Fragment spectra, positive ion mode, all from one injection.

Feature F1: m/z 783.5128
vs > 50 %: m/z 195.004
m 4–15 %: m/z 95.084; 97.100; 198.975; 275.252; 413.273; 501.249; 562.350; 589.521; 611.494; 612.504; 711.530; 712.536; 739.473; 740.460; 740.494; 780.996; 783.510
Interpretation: Tentative composition C41H77NaO10P+. Observed at 11.3 min.
Annotated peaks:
  95.084 C7H11+
  97.100 C7H13+
  198.975 C5H5NaO5P+
  783.510 C41H77NaO10P+ precursor

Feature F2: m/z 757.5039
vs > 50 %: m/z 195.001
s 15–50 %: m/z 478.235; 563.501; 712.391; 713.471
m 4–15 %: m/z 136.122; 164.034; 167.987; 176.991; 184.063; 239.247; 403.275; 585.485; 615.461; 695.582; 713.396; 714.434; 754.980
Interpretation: Tentative composition C39H75NaO10P+. Observed at 11.7 min.
Annotated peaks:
  176.991 C3H7NaO5P+
  195.001 C3H9NaO6P+

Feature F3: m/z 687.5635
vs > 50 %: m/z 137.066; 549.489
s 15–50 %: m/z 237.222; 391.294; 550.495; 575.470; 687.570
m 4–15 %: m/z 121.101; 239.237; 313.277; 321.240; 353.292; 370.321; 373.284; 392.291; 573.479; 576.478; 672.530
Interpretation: Fragments with one fitting formula: 121.101 C9H13+. No confident formula. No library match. Observed at 11.7 min.

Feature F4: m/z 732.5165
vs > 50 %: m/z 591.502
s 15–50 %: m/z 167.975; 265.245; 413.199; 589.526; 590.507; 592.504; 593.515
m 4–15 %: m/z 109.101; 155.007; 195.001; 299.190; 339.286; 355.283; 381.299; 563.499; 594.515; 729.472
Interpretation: C39H75NO9P+; most likely C39H74NO9P as [M+H]+. No structure assigned. Observed at 12.2 min.
Annotated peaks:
  109.101 C8H13+
  339.286 C21H39O3+
  355.283 C21H39O4+
  381.299 C23H41O4+
  591.502 C37H67O5+
  593.515 C37H69O5+

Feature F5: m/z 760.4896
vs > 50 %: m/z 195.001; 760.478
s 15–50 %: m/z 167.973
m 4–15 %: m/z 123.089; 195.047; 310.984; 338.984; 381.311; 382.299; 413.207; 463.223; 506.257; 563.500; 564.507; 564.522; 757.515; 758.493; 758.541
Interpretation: Tentative composition C41H72NNaO8P+. Observed at 11.5 min.

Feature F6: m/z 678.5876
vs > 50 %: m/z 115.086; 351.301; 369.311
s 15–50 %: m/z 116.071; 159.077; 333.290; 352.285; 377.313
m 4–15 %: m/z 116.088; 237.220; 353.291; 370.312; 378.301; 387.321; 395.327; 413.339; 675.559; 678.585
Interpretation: Fragments with one fitting formula: 116.071 C5H10NO2+, 115.086 C5H11N2O+. No confident formula. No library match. Observed at 11.8 min.

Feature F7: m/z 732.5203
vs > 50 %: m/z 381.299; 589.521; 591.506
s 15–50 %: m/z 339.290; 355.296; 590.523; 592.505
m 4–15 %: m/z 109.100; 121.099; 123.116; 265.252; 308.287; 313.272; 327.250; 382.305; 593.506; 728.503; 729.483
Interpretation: Tentative composition C39H75NO9P+. Observed at 12.2 min.
Annotated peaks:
  123.116 C9H15+
  265.252 C18H33O+
  313.272 C19H37O3+
  339.290 C21H39O3+
  355.296 C25H39O+
  381.299 C23H41O4+
  382.305 C19H45NO4P+
  589.521 C38H69O4+
  592.505 C33H71NO5P+

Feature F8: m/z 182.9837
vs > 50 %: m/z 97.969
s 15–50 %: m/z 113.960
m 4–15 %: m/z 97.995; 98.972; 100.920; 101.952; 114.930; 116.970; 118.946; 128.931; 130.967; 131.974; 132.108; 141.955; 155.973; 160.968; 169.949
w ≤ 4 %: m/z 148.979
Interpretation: Reads as inorganic or metal-containing ion. This scan alone may not settle the call. Observed at 12.8 min.

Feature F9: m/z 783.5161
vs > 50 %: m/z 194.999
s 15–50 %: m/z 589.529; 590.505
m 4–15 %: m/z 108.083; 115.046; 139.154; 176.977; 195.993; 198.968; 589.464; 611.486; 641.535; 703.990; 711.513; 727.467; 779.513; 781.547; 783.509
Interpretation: Tentative composition C41H77NaO10P+. Observed at 11.3 min.
Annotated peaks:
  711.513 C37H76O10P+
  783.509 C41H77NaO10P+ precursor

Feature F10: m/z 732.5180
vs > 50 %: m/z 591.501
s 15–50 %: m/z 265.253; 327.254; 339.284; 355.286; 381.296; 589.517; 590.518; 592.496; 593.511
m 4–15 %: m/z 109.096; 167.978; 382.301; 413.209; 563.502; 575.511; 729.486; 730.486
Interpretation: Tentative composition C39H75NO9P+. Observed at 12.2 min.
Annotated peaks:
  265.253 C18H33O+
  327.254 C19H35O4+
  355.286 C21H39O4+
  563.502 C36H67O4+
  589.517 C38H69O4+
  591.501 C37H67O5+
  592.496 C36H66NO5+
  593.511 C37H69O5+

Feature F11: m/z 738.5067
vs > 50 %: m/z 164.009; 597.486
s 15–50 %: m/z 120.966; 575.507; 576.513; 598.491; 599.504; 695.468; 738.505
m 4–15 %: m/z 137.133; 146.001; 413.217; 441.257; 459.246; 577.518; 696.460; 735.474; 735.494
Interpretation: C39H74NNaO8P+; most likely C39H74NO8P as [M+Na]+. No structure assigned. Observed at 11.4 min.
Annotated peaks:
  137.133 C10H17+
  146.001 C4H5NO3P+
  164.009 C2H8NNaO4P+
  459.246 C21H41NaO7P+
  575.507 C37H67O4+
  696.460 C36H68NNaO8P+

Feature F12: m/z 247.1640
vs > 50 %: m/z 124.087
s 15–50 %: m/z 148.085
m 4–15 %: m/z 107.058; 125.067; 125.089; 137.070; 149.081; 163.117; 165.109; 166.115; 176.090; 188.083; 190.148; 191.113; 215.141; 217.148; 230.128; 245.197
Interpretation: Tentative composition C12H19N6+. This scan alone may not settle the call. Observed at 12.3 min.
Annotated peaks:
  124.087 C6H10N3+
  149.081 C7H9N4+

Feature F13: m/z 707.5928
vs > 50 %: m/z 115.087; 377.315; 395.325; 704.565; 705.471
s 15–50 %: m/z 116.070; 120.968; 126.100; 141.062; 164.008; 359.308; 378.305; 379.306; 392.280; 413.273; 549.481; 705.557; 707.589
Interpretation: Fragments with one fitting formula: 116.070 C5H10NO2+, 115.087 C5H11N2O+. No confident formula. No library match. Observed at 11.7 min.

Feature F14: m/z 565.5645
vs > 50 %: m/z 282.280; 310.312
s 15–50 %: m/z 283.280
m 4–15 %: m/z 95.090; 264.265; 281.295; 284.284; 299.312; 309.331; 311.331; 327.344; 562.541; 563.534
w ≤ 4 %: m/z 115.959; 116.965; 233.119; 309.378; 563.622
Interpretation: Tentatively N-[2-(hexadecanoylamino)ethyl]octadecanamide, CCCCCCCCCCCCCCCCCC(=O)NCCNC(=O)CCCCCCCCCCCCCCC or a related isomer (C36H72N2O2, [M+H]+). Observed at 11.5 min.
Annotated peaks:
  281.295 C18H37N2+
  282.280 C18H36NO+
  310.312 C20H40NO+
  311.331 C21H43O+
Possible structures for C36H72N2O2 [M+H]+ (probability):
  N-[2-(hexadecanoylamino)ethyl]octadecanamide, CCCCCCCCCCCCCCCCCC(=O)NCCNC(=O)CCCCCCCCCCCCCCC: 0.62
  none of these: 0.38

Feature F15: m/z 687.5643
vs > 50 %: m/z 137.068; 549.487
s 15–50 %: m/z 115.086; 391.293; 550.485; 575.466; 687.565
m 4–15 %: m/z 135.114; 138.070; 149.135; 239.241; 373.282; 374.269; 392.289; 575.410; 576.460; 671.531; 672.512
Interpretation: Tentative composition C40H76N2NaO5+. Another ion of the same compound would help confirm this. Observed at 11.7 min.
Annotated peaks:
  115.086 C5H11N2O+
  137.068 C5H10N2NaO+
  671.531 C39H72N2NaO5+
  687.565 C40H76N2NaO5+ precursor

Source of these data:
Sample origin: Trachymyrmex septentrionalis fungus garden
MS platform: maXis
Preparation in this study: Fungus gardens extracted with dichloromethane:methanol 2:1; UltiMate 3000 UPLC, Kinetex C18 1.7 um 50x2.1 mm column, maXis Q-TOF, ESI positive.
Material: fungus garden
Latitude and longitude as deposited: 34.92 N, 79.35 W
Method: reverse phase C18, ESI positive, maXis Q-TOF
Extract: dichloromethane-methanol 2:1
Study: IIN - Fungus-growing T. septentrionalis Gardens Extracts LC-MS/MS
